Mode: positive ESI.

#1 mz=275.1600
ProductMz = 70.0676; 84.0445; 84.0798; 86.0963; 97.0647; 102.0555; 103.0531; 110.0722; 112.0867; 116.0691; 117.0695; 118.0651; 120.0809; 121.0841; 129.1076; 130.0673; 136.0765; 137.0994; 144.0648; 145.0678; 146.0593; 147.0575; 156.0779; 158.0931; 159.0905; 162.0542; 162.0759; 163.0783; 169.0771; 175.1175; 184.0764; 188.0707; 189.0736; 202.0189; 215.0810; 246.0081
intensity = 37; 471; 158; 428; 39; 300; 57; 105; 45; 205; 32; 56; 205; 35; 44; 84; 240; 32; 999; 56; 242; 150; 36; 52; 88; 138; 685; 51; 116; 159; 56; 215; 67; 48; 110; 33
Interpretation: Fragments with one fitting formula: 144.0648 C6H10NO3+, 102.0555 C4H8NO2+, 86.0963 C5H12N+, 84.0445 C4H6NO+. Candidate ion formulas, none certain: C12H23N2O5+ (57% of fragment height). Retention 2.3 min.

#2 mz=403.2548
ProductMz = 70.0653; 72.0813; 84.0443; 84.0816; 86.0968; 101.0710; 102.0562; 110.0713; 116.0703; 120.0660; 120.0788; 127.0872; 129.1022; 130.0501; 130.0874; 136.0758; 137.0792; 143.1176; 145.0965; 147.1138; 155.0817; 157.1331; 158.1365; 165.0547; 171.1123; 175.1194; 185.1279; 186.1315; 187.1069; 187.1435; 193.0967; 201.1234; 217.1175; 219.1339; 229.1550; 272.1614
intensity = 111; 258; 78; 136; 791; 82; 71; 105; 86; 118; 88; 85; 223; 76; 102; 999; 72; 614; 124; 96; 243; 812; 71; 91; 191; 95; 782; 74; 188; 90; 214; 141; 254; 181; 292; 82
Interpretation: Best ion formula, uncertain: C18H35N4O6+. (p = 0.55). Retention 2.6 min.
Peaks: 70.0653 C4H8N+; 72.0813 C4H10N+; 84.0443 C4H6NO+; 84.0816 C5H10N+; 86.0968 C5H12N+; 101.0710 C4H9N2O+; 110.0713 C5H8N3+; 116.0703 C5H10NO2+; 120.0660 C4H10NO3+; 127.0872 C6H11N2O+; 129.1022 C6H13N2O+; 130.0501 C5H8NO3+; 136.0758 C8H10NO+; 143.1176 C7H15N2O+; 145.0965 C6H13N2O2+; 155.0817 C7H11N2O2+; 157.1331 C8H17N2O+; 165.0547 C9H9O3+; 171.1123 C8H15N2O2+; 175.1194 C6H15N4O2+; 185.1279 C9H17N2O2+; 187.1069 C8H15N2O3+; 187.1435 C9H19N2O2+; 193.0967 C10H13N2O2+; 201.1234 C9H17N2O3+; 217.1175 C9H17N2O4+; 219.1339 C9H19N2O4+; 229.1550 C11H21N2O3+

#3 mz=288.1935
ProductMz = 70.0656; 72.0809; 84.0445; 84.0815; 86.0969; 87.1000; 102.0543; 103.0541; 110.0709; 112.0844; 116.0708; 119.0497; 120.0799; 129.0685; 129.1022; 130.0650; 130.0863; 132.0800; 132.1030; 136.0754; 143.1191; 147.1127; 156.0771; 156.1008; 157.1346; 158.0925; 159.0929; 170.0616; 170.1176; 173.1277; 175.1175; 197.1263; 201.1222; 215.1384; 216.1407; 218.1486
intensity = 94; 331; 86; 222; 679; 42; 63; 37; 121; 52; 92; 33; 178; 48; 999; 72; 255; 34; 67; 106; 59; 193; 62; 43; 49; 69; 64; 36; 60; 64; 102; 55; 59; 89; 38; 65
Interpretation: Fragments with one fitting formula: 170.1176 C9H16NO2+, 147.1127 C6H15N2O2+, 130.0863 C6H12NO2+, 129.1022 C6H13N2O+, 120.0799 C8H10N+, 116.0708 C5H10NO2+, 110.0709 C5H8N3+, 102.0543 C4H8NO2+, 86.0969 C5H12N+, 84.0815 C5H10N+, 84.0445 C4H6NO+, 72.0809 C4H10N+, 70.0656 C4H8N+. Retention 2.6 min.

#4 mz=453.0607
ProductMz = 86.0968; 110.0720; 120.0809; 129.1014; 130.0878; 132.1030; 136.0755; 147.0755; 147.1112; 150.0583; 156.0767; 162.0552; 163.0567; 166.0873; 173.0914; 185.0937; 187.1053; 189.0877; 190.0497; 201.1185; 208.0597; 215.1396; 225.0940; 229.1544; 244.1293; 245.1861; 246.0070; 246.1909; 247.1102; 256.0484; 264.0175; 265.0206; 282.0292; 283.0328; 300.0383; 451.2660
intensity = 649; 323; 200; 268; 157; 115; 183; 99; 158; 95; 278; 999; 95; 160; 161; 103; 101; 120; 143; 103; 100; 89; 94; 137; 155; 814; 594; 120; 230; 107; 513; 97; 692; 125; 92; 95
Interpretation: Fragments with one fitting formula: 173.0914 C7H13N2O3+, 156.0767 C6H10N3O2+, 147.0755 C5H11N2O3+, 136.0755 C8H10NO+, 120.0809 C8H10N+, 86.0968 C5H12N+. Retention 2.4 min.

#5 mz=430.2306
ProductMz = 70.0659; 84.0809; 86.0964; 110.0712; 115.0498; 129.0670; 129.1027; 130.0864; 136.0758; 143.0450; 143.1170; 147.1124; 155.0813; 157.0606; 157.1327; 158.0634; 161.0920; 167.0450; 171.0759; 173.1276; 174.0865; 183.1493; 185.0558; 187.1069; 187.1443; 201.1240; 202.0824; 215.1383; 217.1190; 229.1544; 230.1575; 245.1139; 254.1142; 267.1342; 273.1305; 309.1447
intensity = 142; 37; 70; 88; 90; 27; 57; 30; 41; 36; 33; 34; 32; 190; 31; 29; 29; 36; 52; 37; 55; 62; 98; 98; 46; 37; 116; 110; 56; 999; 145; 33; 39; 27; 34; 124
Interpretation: Likely formula C18H31N5O7 ([M+H]+, ion C18H32N5O7+). (p = 0.79). Retention 2.5 min.
Peaks: 70.0659 C4H8N+; 86.0964 C5H12N+; 110.0712 C5H8N3+; 115.0498 C4H7N2O2+; 129.1027 C6H13N2O+; 136.0758 C8H10NO+; 157.0606 C6H9N2O3+; 171.0759 C7H11N2O3+; 174.0865 C6H12N3O3+; 183.1493 C10H19N2O+; 185.0558 C7H9N2O4+; 187.1069 C8H15N2O3+; 187.1443 C9H19N2O2+; 202.0824 C7H12N3O4+; 215.1383 C10H19N2O3+; 217.1190 C9H17N2O4+; 229.1544 C11H21N2O3+; 309.1447 C15H21N2O5+

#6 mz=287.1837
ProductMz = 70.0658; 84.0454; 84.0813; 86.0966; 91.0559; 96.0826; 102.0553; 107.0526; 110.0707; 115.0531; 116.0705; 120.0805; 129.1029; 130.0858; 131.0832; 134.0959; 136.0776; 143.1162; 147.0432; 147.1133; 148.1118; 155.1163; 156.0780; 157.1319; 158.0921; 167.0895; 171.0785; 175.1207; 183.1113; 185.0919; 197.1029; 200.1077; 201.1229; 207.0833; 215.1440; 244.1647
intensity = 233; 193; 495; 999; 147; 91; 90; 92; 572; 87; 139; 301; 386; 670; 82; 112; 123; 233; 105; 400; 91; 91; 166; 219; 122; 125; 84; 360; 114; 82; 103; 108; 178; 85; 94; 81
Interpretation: Fragments with one fitting formula: 158.0921 C6H12N3O2+, 148.1118 C10H14N+, 134.0959 C9H12N+, 129.1029 C6H13N2O+, 120.0805 C8H10N+, 110.0707 C5H8N3+, 86.0966 C5H12N+, 84.0813 C5H10N+, 70.0658 C4H8N+. Retention 2.5 min.

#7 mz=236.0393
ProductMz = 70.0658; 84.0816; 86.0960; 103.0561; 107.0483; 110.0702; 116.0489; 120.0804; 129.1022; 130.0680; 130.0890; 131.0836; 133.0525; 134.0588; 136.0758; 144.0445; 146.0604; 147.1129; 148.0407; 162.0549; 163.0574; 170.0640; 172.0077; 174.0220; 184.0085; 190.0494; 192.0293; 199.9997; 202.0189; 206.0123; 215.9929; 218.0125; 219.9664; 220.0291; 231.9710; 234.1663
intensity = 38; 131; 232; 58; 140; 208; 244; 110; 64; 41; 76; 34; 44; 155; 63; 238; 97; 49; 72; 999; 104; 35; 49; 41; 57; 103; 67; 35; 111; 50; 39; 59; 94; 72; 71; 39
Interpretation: Unknown. Retention 2.4 min.

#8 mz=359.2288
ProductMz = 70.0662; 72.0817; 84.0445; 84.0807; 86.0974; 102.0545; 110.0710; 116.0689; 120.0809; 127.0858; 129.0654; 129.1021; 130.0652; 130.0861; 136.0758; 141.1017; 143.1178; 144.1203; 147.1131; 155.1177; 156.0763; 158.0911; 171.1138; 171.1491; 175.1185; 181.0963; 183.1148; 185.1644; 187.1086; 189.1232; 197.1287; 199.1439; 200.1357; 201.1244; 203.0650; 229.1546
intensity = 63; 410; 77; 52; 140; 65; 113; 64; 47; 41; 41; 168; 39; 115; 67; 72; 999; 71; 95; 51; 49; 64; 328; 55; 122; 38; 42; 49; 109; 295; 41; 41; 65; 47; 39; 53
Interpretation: Best ion formula, uncertain: C16H31N4O5+. (p = 0.80). Retention 2.4 min.
Peaks: 72.0817 C4H10N+; 84.0445 C4H6NO+; 84.0807 C5H10N+; 102.0545 C4H8NO2+; 110.0710 C5H8N3+; 120.0809 C8H10N+; 127.0858 C6H11N2O+; 129.0654 C5H9N2O2+; 129.1021 C6H13N2O+; 130.0861 C6H12NO2+; 136.0758 C8H10NO+; 141.1017 C7H13N2O+; 143.1178 C7H15N2O+; 147.1131 C6H15N2O2+; 155.1177 C8H15N2O+; 156.0763 C6H10N3O2+; 171.1491 C9H19N2O+; 175.1185 C6H15N4O2+; 185.1644 C10H21N2O+; 189.1232 C8H17N2O3+; 197.1287 C10H17N2O2+; 199.1439 C10H19N2O2+; 229.1546 C11H21N2O3+
Possible structures for C16H30N4O5 [M+H]+ (probability): 5% CC(C)CC(NC(=O)CNC(=O)C(CC(C)C)NC(=O)CN)C(=O)O; 4% CCC(C)C(NC(=O)CNC(=O)C(NC(=O)CN)C(C)CC)C(=O)O (in silico); 3% CCC(C)C(NC(=O)CN)C(=O)NC(C(=O)NC(C)C(=O)O)C(C)C (in silico); 88% none of these

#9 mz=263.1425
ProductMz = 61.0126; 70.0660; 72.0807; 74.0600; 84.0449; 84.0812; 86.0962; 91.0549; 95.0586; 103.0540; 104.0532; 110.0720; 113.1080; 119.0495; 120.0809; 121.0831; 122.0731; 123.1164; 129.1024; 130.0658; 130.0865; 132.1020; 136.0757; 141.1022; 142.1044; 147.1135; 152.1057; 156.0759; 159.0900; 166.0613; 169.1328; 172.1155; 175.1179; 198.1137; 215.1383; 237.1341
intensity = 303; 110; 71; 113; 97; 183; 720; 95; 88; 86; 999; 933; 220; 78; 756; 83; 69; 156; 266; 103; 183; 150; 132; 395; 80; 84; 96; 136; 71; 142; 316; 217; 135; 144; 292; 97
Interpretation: Tentatively Met-Leu, CSCCC(N)C(=O)NC(CC(C)C)C(=O)O or a related isomer (C11H22N2O3S, [M+H]+). (p = 0.60). Retention 2.5 min.
Peaks: 70.0660 C4H8N+; 72.0807 C4H10N+; 74.0600 C3H8NO+; 84.0449 C4H6NO+; 84.0812 C5H10N+; 86.0962 C5H12N+; 91.0549 C7H7+; 103.0540 C8H7+; 104.0532 C4H10NS+; 113.1080 C6H13N2+; 119.0495 C8H7O+; 120.0809 C8H10N+; 123.1164 C9H15+; 129.1024 C6H13N2O+; 130.0658 C9H8N+; 130.0865 C6H12NO2+; 132.1020 C6H14NO2+; 136.0757 C8H10NO+; 141.1022 C7H13N2O+; 147.1135 C6H15N2O2+; 169.1328 C9H17N2O+; 172.1155 C9H18NS+; 215.1383 C10H19N2O3+
Possible structures for C11H22N2O3S [M+H]+ (probability): 30% methionylisoleucine, CCC(C)C(NC(=O)C(N)CCSC)C(=O)O; 3% Met-Leu, CSCCC(N)C(=O)NC(CC(C)C)C(=O)O; 67% none of these

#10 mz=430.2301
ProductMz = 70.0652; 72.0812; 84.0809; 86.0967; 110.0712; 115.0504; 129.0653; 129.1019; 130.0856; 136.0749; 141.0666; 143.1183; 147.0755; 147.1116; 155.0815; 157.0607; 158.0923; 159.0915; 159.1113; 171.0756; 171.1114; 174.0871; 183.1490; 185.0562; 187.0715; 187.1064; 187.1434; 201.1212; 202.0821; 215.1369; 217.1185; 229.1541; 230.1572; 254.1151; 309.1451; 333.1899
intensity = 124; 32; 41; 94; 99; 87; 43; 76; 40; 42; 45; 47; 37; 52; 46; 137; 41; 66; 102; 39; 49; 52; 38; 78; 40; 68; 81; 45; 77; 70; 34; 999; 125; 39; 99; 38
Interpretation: Likely formula C18H31N5O7 ([M+H]+, ion C18H32N5O7+). (p = 0.78). Retention 2.5 min.
Peaks: 70.0652 C4H8N+; 84.0809 C5H10N+; 86.0967 C5H12N+; 110.0712 C5H8N3+; 115.0504 C4H7N2O2+; 129.0653 C5H9N2O2+; 129.1019 C6H13N2O+; 130.0856 C6H12NO2+; 136.0749 C8H10NO+; 141.0666 C6H9N2O2+; 143.1183 C7H15N2O+; 155.0815 C7H11N2O2+; 157.0607 C6H9N2O3+; 158.0923 C6H12N3O2+; 159.0915 C10H11N2+; 174.0871 C6H12N3O3+; 185.0562 C7H9N2O4+; 187.1434 C9H19N2O2+; 202.0821 C7H12N3O4+; 229.1541 C11H21N2O3+; 309.1451 C15H21N2O5+

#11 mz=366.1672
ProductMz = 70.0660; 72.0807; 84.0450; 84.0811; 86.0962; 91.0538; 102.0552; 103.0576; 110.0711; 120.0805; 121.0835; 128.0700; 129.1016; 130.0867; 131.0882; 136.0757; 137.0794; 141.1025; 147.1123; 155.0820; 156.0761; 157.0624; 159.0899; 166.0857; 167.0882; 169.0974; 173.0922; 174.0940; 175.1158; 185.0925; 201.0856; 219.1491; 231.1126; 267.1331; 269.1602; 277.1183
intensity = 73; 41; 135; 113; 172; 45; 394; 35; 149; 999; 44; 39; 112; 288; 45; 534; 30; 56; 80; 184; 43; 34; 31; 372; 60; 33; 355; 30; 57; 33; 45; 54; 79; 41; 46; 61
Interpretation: Tentatively Ala-Phe-Glu, CC(N)C(=O)NC(Cc1ccccc1)C(=O)NC(CCC(=O)O)C(=O)O or a related isomer (C17H23N3O6, [M+H]+). (p = 0.52). Retention 2.4 min.
Peaks: 70.0660 C4H8N+; 72.0807 C4H10N+; 84.0450 C4H6NO+; 84.0811 C5H10N+; 86.0962 C5H12N+; 91.0538 C7H7+; 102.0552 C4H8NO2+; 110.0711 C5H8N3+; 120.0805 C8H10N+; 129.1016 C6H13N2O+; 130.0867 C6H12NO2+; 136.0757 C8H10NO+; 141.1025 C7H13N2O+; 147.1123 C6H15N2O2+; 155.0820 C7H11N2O2+; 156.0761 C6H10N3O2+; 166.0857 C9H12NO2+; 173.0922 C7H13N2O3+; 219.1491 C13H19N2O+; 231.1126 C13H15N2O2+; 267.1331 C13H19N2O4+; 277.1183 C14H17N2O4+

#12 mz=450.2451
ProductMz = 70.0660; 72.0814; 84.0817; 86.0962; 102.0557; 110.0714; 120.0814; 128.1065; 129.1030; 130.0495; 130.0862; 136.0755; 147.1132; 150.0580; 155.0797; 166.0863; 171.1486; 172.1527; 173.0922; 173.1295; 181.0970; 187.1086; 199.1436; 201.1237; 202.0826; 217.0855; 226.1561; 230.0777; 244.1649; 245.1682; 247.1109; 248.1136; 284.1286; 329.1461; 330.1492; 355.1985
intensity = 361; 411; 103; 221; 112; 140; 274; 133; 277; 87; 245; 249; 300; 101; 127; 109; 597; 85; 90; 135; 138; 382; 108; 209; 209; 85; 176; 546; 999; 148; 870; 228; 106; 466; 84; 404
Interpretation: Fragments with one fitting formula: 173.0922 C7H13N2O3+, 136.0755 C8H10NO+, 130.0862 C6H12NO2+, 130.0495 C5H8NO3+, 129.1030 C6H13N2O+, 120.0814 C8H10N+, 102.0557 C4H8NO2+, 86.0962 C5H12N+, 72.0814 C4H10N+. Retention 2.5 min.

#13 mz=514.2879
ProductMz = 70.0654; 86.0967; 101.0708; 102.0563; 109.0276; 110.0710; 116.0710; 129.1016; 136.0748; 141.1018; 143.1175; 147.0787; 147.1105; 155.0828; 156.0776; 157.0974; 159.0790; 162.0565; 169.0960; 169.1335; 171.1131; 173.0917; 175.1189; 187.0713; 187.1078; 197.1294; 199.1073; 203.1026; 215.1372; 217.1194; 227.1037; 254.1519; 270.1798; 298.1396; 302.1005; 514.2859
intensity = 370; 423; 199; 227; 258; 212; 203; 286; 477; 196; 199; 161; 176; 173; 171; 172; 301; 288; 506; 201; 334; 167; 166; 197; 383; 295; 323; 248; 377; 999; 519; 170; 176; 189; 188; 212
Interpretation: Fragments with one fitting formula: 173.0917 C7H13N2O3+, 169.1335 C9H17N2O+, 116.0710 C5H10NO2+, 110.0710 C5H8N3+, 101.0708 C4H9N2O+, 86.0967 C5H12N+, 70.0654 C4H8N+. Retention 2.5 min.

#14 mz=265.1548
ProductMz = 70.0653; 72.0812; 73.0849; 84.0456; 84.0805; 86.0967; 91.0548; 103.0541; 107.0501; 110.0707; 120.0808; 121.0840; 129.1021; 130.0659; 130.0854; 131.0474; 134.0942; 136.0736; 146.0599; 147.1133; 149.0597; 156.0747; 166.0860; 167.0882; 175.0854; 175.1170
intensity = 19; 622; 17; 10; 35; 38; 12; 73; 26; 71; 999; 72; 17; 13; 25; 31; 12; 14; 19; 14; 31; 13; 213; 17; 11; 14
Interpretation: Likely formula C14H20N2O3 ([M+H]+, ion C14H21N2O3+). (p = 0.99). Retention 2.6 min.
Peaks: 72.0812 C4H10N+; 103.0541 C8H7+; 120.0808 C8H10N+; 166.0860 C9H12NO2+
Possible structures for C14H20N2O3 [M+H]+ (probability): 10% Valylphenylalanine, CC(C)C(N)C(=O)NC(Cc1ccccc1)C(=O)O; 90% none of these

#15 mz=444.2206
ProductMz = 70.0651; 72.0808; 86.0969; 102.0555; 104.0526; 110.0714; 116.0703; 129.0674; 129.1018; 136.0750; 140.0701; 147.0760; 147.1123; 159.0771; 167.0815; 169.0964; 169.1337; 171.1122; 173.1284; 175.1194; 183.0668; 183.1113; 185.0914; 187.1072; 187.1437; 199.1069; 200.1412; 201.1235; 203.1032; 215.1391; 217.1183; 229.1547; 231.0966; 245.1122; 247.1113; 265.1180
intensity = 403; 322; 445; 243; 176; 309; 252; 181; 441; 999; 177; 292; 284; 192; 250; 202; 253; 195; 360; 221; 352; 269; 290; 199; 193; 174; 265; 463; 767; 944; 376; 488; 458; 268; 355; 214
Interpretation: Fragments with one fitting formula: 173.1284 C8H17N2O2+, 169.1337 C9H17N2O+, 167.0815 C8H11N2O2+, 147.1123 C6H15N2O2+, 147.0760 C5H11N2O3+, 116.0703 C5H10NO2+, 102.0555 C4H8NO2+, 86.0969 C5H12N+, 72.0808 C4H10N+, 70.0651 C4H8N+. Retention 2.5 min.

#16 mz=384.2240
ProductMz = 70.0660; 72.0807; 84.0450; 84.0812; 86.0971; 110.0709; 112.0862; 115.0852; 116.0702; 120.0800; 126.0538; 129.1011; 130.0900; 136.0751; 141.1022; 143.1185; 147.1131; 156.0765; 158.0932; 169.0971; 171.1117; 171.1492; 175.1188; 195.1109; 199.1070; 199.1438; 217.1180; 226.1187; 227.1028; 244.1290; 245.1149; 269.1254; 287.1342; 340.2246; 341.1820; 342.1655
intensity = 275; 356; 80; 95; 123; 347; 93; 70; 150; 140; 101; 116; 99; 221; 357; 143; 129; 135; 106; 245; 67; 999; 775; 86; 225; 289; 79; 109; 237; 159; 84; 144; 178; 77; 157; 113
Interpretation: Fragments with one fitting formula: 171.1492 C9H19N2O+, 169.0971 C8H13N2O2+, 156.0765 C6H10N3O2+, 143.1185 C7H15N2O+, 141.1022 C7H13N2O+, 120.0800 C8H10N+, 116.0702 C5H10NO2+, 112.0862 C5H10N3+, 110.0709 C5H8N3+, 86.0971 C5H12N+, 84.0812 C5H10N+, 84.0450 C4H6NO+, 72.0807 C4H10N+. Candidate ion formulas, none certain: C17H30N5O5+ (95% of fragment height). Retention 2.6 min.

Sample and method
Species: Mus musculus
MS platform: maXis
Preparation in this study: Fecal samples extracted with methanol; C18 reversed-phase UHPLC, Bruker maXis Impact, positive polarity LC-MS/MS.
Sample: method: C18 RP-UHPLC, positive mode, maXis Impact; material: feces; extract: methanol
Project: SEED Mouse Fecal
